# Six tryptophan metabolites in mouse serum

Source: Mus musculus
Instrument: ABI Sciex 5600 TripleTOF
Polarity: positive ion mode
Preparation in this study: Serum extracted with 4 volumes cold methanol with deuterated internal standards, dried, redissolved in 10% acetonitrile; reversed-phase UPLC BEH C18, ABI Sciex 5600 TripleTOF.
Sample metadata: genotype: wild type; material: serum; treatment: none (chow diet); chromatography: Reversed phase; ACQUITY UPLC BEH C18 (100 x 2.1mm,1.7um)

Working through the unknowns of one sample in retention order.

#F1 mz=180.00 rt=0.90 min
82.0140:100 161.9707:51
Reads as inorganic or metal-containing ion. This scan alone may not settle the call. Confidence 0.78.

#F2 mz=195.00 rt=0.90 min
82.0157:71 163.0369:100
Reads as inorganic or metal-containing ion. This scan alone may not settle the call. Confidence 0.78.

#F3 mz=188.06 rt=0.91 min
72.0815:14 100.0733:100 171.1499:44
Reads as inorganic or metal-containing ion. This scan alone may not settle the call. Confidence 0.78.

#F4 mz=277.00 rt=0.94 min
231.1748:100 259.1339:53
Reads as inorganic or metal-containing ion. This scan alone may not settle the call. Confidence 0.78.

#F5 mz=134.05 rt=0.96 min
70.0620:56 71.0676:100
Reads as inorganic or metal-containing ion. This scan alone may not settle the call. Confidence 0.78.

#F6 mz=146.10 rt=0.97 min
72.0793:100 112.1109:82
Reads as inorganic or metal-containing ion. This scan alone may not settle the call. Confidence 0.78.

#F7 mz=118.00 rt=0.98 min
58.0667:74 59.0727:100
Reads as inorganic or metal-containing ion. This scan alone may not settle the call. Confidence 0.78.

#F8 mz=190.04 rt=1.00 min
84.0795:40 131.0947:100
Reads as inorganic or metal-containing ion. This scan alone may not settle the call. Confidence 0.78.

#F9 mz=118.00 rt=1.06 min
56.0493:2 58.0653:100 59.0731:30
Reads as inorganic or metal-containing ion. This scan alone may not settle the call. Confidence 0.78.

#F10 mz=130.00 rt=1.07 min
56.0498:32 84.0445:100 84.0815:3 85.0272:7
Reads as inorganic or metal-containing ion. This scan alone may not settle the call. Confidence 0.78.

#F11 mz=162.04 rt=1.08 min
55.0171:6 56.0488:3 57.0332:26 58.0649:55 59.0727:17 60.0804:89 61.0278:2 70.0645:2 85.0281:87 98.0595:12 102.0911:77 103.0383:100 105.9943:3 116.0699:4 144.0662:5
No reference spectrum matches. No confident formula. Fragments with one fitting formula: 85.0281 C4H5O2+, 58.0649 C3H8N+, 57.0332 C3H5O+. Often a marker: 85.0281 (the acylcarnitine marker); isomers are possible.

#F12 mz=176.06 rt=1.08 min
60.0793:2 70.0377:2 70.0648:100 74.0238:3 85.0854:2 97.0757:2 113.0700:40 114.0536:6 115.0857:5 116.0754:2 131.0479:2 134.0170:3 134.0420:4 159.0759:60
Reads as inorganic or metal-containing ion. This scan alone may not settle the call. Confidence 0.78.

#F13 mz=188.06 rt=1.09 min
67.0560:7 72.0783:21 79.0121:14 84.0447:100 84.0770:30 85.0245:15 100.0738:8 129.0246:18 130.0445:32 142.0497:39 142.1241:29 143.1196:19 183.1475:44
Reads as inorganic or metal-containing ion. This scan alone may not settle the call. Confidence 0.78.

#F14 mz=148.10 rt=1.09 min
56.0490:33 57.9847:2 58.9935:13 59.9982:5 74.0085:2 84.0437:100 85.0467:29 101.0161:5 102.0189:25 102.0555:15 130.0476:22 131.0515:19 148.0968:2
Reads as inorganic or metal-containing ion. This scan alone may not settle the call. Confidence 0.78.

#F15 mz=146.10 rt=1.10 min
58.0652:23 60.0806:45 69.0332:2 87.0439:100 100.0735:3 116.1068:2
Reads as inorganic or metal-containing ion. This scan alone may not settle the call. Confidence 0.78.

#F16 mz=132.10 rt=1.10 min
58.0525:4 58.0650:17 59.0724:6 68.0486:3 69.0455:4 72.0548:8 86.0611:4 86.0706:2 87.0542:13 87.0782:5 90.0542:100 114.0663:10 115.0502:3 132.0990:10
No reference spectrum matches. No confident formula. Fragments with one fitting formula: 58.0650 C3H8N+. The spectrum may be mixed.

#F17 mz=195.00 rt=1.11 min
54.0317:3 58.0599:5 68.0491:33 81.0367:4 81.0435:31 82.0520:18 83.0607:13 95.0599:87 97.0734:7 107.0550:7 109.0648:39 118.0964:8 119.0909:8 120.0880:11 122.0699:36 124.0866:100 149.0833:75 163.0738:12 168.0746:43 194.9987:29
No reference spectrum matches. No confident formula.

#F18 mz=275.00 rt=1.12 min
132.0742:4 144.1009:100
Reads as inorganic or metal-containing ion. This scan alone may not settle the call. Confidence 0.78.

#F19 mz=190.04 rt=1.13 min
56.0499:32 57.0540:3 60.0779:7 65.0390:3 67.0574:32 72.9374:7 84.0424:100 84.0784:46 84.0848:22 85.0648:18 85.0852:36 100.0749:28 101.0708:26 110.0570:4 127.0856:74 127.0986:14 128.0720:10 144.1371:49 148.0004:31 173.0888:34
Reads as inorganic or metal-containing ion. This scan alone may not settle the call. Confidence 0.78.
